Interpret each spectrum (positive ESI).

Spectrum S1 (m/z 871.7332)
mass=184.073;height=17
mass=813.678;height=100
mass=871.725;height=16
Tentative composition C50H99N2O9+. This ion alone may not settle the call. Confidence 0.55. Eluted at 8.1 min.
Assigned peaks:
- 184.073 = C9H12O4+•
- 813.678 = C48H93O9+ (loss of C2H6N2)

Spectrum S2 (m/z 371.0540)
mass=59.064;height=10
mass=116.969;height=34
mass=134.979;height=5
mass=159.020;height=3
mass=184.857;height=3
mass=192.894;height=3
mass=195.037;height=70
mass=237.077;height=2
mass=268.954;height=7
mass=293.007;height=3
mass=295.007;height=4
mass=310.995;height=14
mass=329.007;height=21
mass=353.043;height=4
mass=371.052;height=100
Likely metal adduct ion. Confidence 0.78. Eluted at 8.8 min.

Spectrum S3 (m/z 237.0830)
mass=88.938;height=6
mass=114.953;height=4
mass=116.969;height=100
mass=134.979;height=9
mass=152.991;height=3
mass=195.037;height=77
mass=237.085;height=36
Reads as calcium adduct ion (CaC8H21O3S+). Confidence 0.93. Eluted at 9.5 min.

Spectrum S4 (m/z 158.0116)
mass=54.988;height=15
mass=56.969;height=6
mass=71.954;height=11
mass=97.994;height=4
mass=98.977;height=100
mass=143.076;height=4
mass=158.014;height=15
Likely inorganic or metal-containing ion. Confidence 0.80. Eluted at 9.8 min.

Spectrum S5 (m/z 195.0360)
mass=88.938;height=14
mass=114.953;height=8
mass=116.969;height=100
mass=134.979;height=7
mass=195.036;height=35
Likely inorganic or metal-containing ion. Confidence 0.80. Eluted at 9.8 min.

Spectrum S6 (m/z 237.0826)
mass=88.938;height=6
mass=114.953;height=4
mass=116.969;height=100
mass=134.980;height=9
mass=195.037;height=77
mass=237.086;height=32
Reads as calcium adduct ion (CaC8H21O3S+). Confidence 0.93. Eluted at 9.9 min.

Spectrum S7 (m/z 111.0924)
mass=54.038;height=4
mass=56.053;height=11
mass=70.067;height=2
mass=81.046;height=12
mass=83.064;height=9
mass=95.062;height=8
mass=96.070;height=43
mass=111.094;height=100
Low-mass fragments fit 95.062 C5H7N2+, 81.046 C4H5N2+. No formula scored well. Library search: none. Eluted at 11.3 min.

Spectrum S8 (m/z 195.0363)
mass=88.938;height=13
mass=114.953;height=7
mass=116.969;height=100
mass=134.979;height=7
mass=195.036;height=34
Likely inorganic or metal-containing ion. Confidence 0.80. Eluted at 11.3 min.

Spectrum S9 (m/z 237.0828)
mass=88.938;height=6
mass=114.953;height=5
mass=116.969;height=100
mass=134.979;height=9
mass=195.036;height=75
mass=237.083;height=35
Reads as calcium adduct ion (CaC8H21O3S+). Confidence 0.93. Eluted at 11.3 min.

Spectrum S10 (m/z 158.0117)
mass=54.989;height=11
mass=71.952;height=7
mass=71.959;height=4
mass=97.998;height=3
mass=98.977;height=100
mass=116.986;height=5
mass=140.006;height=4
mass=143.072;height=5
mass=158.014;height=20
Likely inorganic or metal-containing ion. Confidence 0.80. Eluted at 11.5 min.

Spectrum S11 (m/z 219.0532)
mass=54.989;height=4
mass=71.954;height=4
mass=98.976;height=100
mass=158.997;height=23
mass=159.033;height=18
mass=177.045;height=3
Likely metal adduct ion. Confidence 0.60. Eluted at 17.1 min.

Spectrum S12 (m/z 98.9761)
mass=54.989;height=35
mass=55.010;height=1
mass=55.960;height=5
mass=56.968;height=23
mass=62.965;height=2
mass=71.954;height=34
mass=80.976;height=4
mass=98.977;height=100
Likely inorganic or metal-containing ion. Confidence 0.80. Eluted at 18.1 min.

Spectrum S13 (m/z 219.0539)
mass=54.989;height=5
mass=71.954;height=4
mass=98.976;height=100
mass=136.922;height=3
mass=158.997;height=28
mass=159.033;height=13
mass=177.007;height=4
Likely metal adduct ion. Confidence 0.60. Eluted at 18.1 min.

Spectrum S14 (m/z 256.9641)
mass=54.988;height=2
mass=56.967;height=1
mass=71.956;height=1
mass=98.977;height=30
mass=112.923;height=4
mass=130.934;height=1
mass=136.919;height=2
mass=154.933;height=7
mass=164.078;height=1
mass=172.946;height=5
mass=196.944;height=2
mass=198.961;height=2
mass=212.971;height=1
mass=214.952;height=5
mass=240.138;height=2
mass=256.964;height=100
Likely inorganic or metal-containing ion. Confidence 0.80. Eluted at 18.1 min.

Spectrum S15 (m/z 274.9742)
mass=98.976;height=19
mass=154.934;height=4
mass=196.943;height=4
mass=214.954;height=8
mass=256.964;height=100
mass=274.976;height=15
Likely inorganic or metal-containing ion. Confidence 0.80. Eluted at 18.3 min.

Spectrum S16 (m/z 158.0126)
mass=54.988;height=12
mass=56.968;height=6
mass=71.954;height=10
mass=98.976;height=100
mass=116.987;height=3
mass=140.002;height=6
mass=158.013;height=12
Likely inorganic or metal-containing ion. Confidence 0.80. Eluted at 18.4 min.

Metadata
Organism: Homo sapiens
Material: fasted plasma
Method: positive mode QTOF
Clinical group: bipolar disorder (type I)
Project: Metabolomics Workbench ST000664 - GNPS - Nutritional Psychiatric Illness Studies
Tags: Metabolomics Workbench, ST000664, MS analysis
